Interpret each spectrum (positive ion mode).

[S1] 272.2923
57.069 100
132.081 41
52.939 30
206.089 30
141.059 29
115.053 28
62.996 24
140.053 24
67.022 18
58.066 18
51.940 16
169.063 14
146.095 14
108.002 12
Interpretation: Best ion formula, uncertain: C17H38NO+. A better scan would help confirm this. Much of the strong signal is not assigned to this ion. RT 2.4 min.

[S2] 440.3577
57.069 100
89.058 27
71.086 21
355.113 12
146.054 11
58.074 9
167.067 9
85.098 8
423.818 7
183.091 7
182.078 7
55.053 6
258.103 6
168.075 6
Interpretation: Tentatively CCCCCCCCCCOCCOCCOCCOCCOCCOCCO or a related isomer (C22H46O7, [M+NH4]+). A better scan would help confirm this. (p = 0.66). RT 2.4 min.
Chance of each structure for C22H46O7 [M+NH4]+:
- CCCCCCCCCCOCCOCCOCCOCCOCCOCCO: 66%
- other: 34%
Annotated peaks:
- 89.058 = C4H9O2+
- 71.086 = C5H11+
- 57.069 = C4H9+
- 55.053 = C4H7+

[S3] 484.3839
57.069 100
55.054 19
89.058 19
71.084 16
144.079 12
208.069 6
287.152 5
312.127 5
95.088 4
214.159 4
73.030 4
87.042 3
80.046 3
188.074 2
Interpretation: C24H54NO8+; most likely C24H50O8 as [M+NH4]+. No structure assigned. Likely class: Organooxygen compounds. (p = 0.88). RT 2.4 min.
Chance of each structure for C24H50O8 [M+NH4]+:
- CCCCCCCCCCOCCOCCOCCOCCOCCOCCOCCO: 50%
- CC(C)CCCCCCCOCCOCCOCCOCCOCCOCCOCCO: 5%
- CCCCCCCCOCCOCCOCCOCCOCCOCCOCCOCC: 4%
- other: 41%
Annotated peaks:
- 89.058 = C4H9O2+
- 71.084 = C5H11+
- 57.069 = C4H9+
- 55.054 = C4H7+

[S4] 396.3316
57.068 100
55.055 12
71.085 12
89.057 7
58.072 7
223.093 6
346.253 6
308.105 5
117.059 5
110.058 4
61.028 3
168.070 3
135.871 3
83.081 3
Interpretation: C20H46NO6+; most likely C20H42O6 as [M+NH4]+. No structure assigned. A better scan would help confirm this. (p = 0.71). RT 2.4 min.
Chance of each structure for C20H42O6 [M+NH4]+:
- 2-[2-[2-[2-(2-decoxyethoxy)ethoxy]ethoxy]ethoxy]ethanol, CCCCCCCCCCOCCOCCOCCOCCOCCO: 27%
- 2-[2-[12-[2-(2-hydroxyethoxy)ethoxy]dodecoxy]ethoxy]ethanol, OCCOCCOCCCCCCCCCCCCOCCOCCO: 6%
- other: 67%
Annotated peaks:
- 71.085 = C5H11+
- 57.068 = C4H9+
- 55.055 = C4H7+

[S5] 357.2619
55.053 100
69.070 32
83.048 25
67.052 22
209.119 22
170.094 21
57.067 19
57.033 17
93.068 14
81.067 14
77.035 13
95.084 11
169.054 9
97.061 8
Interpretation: C20H37O5+; most likely C20H36O5 as [M+H]+. No structure assigned. A better scan would help confirm this. (p = 0.71). RT 2.4 min.
Annotated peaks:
- 95.084 = C7H11+
- 83.048 = C5H7O+
- 69.070 = C5H9+
- 57.033 = C3H5O+
- 55.053 = C4H7+

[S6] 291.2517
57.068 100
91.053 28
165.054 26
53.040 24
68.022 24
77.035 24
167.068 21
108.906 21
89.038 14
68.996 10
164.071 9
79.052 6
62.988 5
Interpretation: Best ion formula, uncertain: C16H35O4+. A better scan would help confirm this. (p = 0.73). RT 2.5 min.
Annotated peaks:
- 91.053 = C7H7+
- 57.068 = C4H9+
- 53.040 = C4H5+

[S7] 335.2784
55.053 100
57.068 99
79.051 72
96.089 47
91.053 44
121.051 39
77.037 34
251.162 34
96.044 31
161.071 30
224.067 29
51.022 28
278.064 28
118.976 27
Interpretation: The ion is C18H39O5+. A better scan would help confirm this. Much of the strong signal is not assigned to this ion. RT 2.5 min.

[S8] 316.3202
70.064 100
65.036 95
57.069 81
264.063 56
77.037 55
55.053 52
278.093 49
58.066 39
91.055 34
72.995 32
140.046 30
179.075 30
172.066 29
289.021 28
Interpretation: The ion is C19H42NO2+. A better scan would help confirm this. Much of the strong signal is not assigned to this ion. RT 2.5 min.

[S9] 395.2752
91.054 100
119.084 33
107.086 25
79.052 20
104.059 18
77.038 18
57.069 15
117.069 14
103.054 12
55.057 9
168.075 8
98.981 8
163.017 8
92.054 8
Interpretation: Best ion formula, uncertain: C23H39O5+. A better scan would help confirm this. (p = 0.73). RT 2.5 min.
Chance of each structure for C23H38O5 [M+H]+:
- Gemeprost, CCCCC(C)(C)C(O)C=CC1C(O)CC(=O)C1CCCCC=CC(=O)OC: 18%
- other: 82%
Annotated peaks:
- 119.084 = C9H11+
- 117.069 = C9H9+
- 107.086 = C8H11+
- 103.054 = C8H7+
- 91.054 = C7H7+
- 79.052 = C6H7+
- 77.038 = C6H5+
- 57.069 = C4H9+

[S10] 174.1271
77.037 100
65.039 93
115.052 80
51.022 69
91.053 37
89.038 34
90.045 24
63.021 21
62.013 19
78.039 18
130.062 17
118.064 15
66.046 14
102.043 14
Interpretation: Tentatively 2,2,4-Trimethyl-1,2-dihydroquinoline, CC1=CC(C)(C)Nc2ccccc21 (C12H15N, [M+H]+). (p = 0.55). RT 2.5 min.
Chance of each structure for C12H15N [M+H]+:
- 2,2,4-Trimethyl-1,2-dihydroquinoline, CC1=CC(C)(C)Nc2ccccc21: 55%
- other: 45%
Annotated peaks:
- 118.064 = C8H8N+
- 115.052 = C9H7+
- 91.053 = C7H7+
- 89.038 = C7H5+
- 77.037 = C6H5+
- 65.039 = C5H5+
- 63.021 = C5H3+
- 51.022 = C4H3+

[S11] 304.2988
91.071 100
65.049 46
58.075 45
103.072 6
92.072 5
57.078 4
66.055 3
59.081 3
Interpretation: The ion is C21H38N+. Much of the strong signal is not assigned to this ion. RT 2.6 min.

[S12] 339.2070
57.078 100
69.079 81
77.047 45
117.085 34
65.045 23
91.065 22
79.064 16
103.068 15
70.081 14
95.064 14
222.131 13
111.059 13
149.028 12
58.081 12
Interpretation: Best ion formula, uncertain: C21H27N2O2+. A better scan would help confirm this. Much of the strong signal is not assigned to this ion. RT 2.6 min.

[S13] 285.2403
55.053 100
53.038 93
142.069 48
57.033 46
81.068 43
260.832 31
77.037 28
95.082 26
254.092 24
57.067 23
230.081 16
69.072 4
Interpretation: C17H33O3+; most likely C17H32O3 as [M+H]+. No structure assigned. (p = 0.82). RT 2.6 min.
Chance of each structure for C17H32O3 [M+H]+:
- 2-tetradecyloxirane-2-carboxylic acid, CCCCCCCCCCCCCCC1(C(=O)O)CO1: 15%
- other: 85%
Annotated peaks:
- 81.068 = C6H9+
- 77.037 = C6H5+
- 57.033 = C3H5O+
- 55.053 = C4H7+
- 53.038 = C4H5+

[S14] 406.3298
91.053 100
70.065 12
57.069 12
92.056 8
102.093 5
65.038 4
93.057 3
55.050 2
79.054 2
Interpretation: Best ion formula, uncertain: C25H44NO3+. (p = 0.68). RT 2.6 min.
Annotated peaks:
- 91.053 = C7H7+
- 70.065 = C4H8N+
- 65.038 = C5H5+
- 57.069 = C4H9+

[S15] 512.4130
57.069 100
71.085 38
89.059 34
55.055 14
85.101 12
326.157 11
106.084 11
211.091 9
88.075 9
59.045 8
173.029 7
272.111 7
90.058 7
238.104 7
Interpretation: [M+NH4]+ of C26H54O8; probably Dodecylheptaglycol, CCCCCCCCCCCCOCCOCCOCCOCCOCCOCCOCCO or a near isomer. (p = 0.71). RT 2.6 min.
Chance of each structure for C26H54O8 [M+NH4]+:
- Dodecylheptaglycol, CCCCCCCCCCCCOCCOCCOCCOCCOCCOCCOCCO: 71%
- other: 29%
Annotated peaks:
- 173.029 = C3H9O8+
- 89.059 = C4H9O2+
- 85.101 = C6H13+
- 71.085 = C5H11+
- 57.069 = C4H9+
- 55.055 = C4H7+

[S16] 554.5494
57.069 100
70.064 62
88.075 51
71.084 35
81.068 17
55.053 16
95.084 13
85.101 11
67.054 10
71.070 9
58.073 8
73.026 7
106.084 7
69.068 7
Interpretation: Best ion formula, uncertain: C35H72NO3+. (p = 0.88). RT 2.6 min.
Annotated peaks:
- 95.084 = C7H11+
- 85.101 = C6H13+
- 81.068 = C6H9+
- 71.084 = C5H11+
- 69.068 = C5H9+
- 67.054 = C5H7+
- 57.069 = C4H9+
- 55.053 = C4H7+

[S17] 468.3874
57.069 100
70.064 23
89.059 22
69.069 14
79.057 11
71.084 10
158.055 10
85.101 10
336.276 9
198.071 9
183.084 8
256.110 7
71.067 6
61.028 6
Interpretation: Best ion formula, uncertain: C24H54NO7+. (p = 0.75). RT 2.6 min.
Annotated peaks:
- 336.276 = C17H38NO5+
- 183.084 = C6H15O6+
- 85.101 = C6H13+
- 71.084 = C5H11+
- 69.069 = C5H9+
- 61.028 = C2H5O2+
- 57.069 = C4H9+

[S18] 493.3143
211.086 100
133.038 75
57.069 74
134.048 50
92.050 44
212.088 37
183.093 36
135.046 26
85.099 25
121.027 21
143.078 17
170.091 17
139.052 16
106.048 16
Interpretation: Fragments with one fitting formula: 106.048 C3H8NO3+, 92.050 C6H6N+, 57.069 C4H9+. RT 2.7 min.

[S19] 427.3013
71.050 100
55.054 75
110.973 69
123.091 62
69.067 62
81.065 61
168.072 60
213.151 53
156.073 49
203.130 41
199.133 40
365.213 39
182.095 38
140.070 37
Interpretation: Fragments with one fitting formula: 55.054 C4H7+. RT 2.7 min.

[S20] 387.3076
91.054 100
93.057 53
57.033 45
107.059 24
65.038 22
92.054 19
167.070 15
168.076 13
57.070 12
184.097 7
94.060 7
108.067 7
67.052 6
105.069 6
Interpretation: Best ion formula, uncertain: C22H43O5+. RT 2.7 min.
Annotated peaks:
- 167.070 = C9H11O3+
- 105.069 = C8H9+
- 91.054 = C7H7+
- 65.038 = C5H5+
- 57.070 = C4H9+
- 57.033 = C3H5O+

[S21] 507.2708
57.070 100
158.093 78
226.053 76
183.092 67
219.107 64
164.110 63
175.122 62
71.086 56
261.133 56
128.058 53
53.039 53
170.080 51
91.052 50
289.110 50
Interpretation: Fragments with one fitting formula: 71.086 C5H11+, 57.070 C4H9+, 53.039 C4H5+. RT 2.7 min.

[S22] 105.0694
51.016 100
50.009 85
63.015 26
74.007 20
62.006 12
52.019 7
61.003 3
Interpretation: The ion is C8H9+. Much of the strong signal is not assigned to this ion. RT 2.7 min.

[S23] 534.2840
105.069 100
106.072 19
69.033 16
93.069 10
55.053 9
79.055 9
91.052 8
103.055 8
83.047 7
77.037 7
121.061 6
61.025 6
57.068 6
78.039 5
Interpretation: Fragments with one fitting formula: 79.055 C6H7+, 55.053 C4H7+. RT 2.7 min.

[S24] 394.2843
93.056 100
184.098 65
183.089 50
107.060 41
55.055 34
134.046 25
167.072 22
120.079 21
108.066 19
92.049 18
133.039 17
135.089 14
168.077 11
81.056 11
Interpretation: Fragments with one fitting formula: 55.055 C4H7+. RT 2.7 min.

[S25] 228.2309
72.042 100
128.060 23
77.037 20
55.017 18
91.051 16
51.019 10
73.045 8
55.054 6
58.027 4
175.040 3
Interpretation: The ion is C14H30NO+. A better scan would help confirm this. Much of the strong signal is not assigned to this ion. RT 2.8 min.

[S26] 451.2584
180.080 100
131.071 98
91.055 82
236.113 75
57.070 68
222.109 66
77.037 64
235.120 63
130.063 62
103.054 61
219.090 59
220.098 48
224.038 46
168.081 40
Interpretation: Fragments with one fitting formula: 103.054 C8H7+, 91.055 C7H7+, 57.070 C4H9+. Often a marker: 91.055 (benzyl or tropylium); isomers are possible. RT 2.8 min.

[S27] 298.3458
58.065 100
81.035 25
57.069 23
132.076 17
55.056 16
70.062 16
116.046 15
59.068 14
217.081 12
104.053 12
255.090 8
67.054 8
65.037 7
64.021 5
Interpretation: The ion is C20H44N+. Much of the strong signal is not assigned to this ion. RT 2.9 min.

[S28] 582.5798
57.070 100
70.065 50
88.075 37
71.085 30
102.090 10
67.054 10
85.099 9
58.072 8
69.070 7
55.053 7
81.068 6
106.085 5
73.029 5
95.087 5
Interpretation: Ranked ion formulas (unconfirmed): C37H76NO3+ 0.76. Top candidate: [M+H]+ of C37H75NO3. Under C37H76NO3+: fragments: 106.085 C4H12NO2+, 102.090 C5H12NO+, 88.075 C4H10NO+, 73.029 C3H5O2+, 71.085 C5H11+, 70.065 C4H8N+, 69.070 C5H9+, 67.054 C5H7+, 57.070 C4H9+, 55.053 C4H7+. RT 2.9 min.

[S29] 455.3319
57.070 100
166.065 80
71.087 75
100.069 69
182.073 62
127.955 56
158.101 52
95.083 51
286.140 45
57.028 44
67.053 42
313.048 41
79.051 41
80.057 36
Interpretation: Fragments with one fitting formula: 71.087 C5H11+, 57.070 C4H9+. RT 2.9 min.

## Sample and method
Sample origin: Antarctic bacteria
Acquired on: Agilent QTOF
Preparation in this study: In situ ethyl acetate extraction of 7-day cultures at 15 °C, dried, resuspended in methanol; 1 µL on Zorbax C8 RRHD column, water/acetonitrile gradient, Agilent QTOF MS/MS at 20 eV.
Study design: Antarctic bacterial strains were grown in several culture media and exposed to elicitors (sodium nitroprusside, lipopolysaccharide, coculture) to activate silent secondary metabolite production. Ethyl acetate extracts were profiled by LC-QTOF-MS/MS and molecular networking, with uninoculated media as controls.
Medium: M2
Dataset: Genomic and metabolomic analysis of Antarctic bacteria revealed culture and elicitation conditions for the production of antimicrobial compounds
Tags: Metabolome, Antarctic, Bacteria
Repository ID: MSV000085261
